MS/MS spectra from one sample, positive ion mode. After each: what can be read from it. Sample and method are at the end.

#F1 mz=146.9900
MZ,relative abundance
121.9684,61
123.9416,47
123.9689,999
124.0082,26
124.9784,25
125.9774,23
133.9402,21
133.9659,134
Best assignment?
Tentative composition C5H2N2NaS+. What was isolated is the M+2 isotope of that ion. Retention time: 10.0 min.

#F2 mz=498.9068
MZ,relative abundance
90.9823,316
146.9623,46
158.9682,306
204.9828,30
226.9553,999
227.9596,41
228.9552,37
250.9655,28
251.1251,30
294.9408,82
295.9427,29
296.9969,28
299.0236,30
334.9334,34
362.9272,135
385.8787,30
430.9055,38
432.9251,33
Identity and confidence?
Likely inorganic or metal-containing ion. This scan alone may not settle the call. Retention time: 10.2 min.

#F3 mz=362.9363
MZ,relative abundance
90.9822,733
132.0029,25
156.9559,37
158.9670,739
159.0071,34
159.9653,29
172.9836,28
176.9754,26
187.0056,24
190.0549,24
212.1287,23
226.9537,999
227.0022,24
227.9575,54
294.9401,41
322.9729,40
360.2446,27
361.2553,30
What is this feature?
Likely inorganic or metal-containing ion. Retention time: 10.4 min.

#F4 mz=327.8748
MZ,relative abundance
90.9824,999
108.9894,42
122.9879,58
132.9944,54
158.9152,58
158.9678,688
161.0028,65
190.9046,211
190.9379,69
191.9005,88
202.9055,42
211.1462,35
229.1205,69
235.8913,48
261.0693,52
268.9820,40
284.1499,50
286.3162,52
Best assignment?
Likely inorganic or metal-containing ion. This scan alone may not settle the call. Retention time: 9.8 min.

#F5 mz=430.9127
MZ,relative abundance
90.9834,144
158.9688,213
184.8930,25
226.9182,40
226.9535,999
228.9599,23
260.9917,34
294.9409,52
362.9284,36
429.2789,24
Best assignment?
Likely inorganic or metal-containing ion. Retention time: 10.0 min.

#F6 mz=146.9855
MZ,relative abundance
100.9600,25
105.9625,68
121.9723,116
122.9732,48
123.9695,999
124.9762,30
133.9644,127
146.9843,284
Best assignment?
Likely inorganic or metal-containing ion. Retention time: 9.7 min.

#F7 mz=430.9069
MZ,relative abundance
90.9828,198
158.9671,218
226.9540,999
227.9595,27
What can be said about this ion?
Likely inorganic or metal-containing ion. Retention time: 9.9 min.

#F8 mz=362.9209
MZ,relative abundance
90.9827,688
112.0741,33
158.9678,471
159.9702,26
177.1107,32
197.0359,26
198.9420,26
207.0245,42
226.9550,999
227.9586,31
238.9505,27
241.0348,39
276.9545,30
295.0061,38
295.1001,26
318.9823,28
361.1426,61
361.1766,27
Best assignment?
Likely inorganic or metal-containing ion. Retention time: 10.0 min.

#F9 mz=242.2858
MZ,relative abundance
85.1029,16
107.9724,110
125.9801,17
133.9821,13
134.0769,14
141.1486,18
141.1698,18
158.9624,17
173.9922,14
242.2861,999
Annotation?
Ion formula C16H36N+; adduct and structure open. This scan alone may not settle the call. Retention time: 9.9 min.

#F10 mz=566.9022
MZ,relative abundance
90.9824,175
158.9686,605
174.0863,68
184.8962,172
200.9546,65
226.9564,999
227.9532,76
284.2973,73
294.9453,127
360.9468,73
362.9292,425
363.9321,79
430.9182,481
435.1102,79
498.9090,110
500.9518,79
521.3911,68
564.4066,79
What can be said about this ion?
Likely inorganic or metal-containing ion. This scan alone may not settle the call. Retention time: 9.9 min.

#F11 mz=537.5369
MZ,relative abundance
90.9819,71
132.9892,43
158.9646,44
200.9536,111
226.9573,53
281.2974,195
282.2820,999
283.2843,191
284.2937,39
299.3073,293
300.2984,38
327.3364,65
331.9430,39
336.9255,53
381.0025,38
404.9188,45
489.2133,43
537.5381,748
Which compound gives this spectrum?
Ion formula C34H69N2O2+; adduct and structure open. This scan alone may not settle the call. Retention time: 10.4 min.

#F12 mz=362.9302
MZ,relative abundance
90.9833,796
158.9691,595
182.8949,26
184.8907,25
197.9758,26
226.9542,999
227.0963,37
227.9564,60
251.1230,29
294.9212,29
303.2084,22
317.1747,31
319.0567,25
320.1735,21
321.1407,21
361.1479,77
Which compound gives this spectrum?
Likely inorganic or metal-containing ion. Retention time: 9.8 min.

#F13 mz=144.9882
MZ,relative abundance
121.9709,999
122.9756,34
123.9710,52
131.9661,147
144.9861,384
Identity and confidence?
Likely inorganic or metal-containing ion. Retention time: 10.2 min.

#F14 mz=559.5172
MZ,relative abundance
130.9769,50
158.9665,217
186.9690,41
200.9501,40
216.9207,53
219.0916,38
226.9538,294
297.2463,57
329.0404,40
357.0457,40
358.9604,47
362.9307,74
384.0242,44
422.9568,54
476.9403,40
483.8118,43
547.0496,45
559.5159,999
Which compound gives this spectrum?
Tentative composition C34H68N2NaO2+. This ion alone may not settle the call. Retention time: 10.3 min.

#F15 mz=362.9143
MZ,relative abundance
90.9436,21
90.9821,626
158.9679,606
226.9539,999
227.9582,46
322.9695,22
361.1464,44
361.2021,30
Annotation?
Likely inorganic or metal-containing ion. Retention time: 10.1 min.

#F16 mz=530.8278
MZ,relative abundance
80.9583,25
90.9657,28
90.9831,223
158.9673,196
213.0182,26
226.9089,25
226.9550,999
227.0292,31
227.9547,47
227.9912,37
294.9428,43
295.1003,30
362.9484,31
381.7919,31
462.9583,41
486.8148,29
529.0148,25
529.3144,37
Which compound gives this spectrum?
Likely inorganic or metal-containing ion. This scan alone may not settle the call. Retention time: 10.0 min.

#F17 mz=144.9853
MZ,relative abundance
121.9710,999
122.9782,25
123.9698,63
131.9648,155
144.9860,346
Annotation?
Tentative composition C5H2N2NaS+. Some main peaks are unassigned, so the spectrum may be mixed. Retention time: 10.0 min.

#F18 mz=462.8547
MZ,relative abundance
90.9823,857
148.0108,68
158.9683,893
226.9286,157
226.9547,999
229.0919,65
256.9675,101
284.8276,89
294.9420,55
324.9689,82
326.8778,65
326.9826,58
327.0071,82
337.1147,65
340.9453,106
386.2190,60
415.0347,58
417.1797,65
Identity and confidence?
Likely inorganic or metal-containing ion. This scan alone may not settle the call. Retention time: 10.1 min.

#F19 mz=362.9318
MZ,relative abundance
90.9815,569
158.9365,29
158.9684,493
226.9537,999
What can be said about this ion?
Reads as salt cluster ion (C2H9O10SNa6+). Retention time: 10.1 min.

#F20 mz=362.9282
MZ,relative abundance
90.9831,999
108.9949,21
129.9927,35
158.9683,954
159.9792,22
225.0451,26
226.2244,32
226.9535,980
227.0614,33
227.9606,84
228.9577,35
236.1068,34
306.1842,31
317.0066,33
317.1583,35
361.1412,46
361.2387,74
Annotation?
Likely inorganic or metal-containing ion. Retention time: 10.3 min.

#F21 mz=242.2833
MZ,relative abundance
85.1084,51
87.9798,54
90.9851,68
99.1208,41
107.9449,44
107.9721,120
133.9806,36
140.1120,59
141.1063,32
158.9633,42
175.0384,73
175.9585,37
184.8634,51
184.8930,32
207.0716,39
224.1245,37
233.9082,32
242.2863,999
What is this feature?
Tentative composition C16H36N+. This scan alone may not settle the call. Retention time: 9.7 min.

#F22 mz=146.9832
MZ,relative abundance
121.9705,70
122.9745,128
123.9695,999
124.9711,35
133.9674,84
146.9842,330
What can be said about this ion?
Likely inorganic or metal-containing ion. Retention time: 10.3 min.

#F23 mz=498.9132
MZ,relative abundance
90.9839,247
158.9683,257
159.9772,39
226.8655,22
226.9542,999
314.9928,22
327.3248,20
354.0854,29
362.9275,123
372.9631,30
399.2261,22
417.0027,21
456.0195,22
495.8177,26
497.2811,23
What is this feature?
Likely inorganic or metal-containing ion. Retention time: 10.2 min.

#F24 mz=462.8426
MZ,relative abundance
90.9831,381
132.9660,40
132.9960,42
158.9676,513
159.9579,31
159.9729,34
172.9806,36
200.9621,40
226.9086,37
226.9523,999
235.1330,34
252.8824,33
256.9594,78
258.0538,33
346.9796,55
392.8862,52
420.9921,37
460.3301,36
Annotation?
Likely inorganic or metal-containing ion. Retention time: 9.9 min.

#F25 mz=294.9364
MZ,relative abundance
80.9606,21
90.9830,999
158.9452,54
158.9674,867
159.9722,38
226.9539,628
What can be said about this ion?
Likely inorganic or metal-containing ion. Retention time: 10.3 min.

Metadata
Acquired on: impact
Study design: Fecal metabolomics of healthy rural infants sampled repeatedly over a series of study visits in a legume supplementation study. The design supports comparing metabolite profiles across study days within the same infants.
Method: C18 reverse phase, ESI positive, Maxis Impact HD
Run type: standard
Data set: Malawi Legume Study
MassIVE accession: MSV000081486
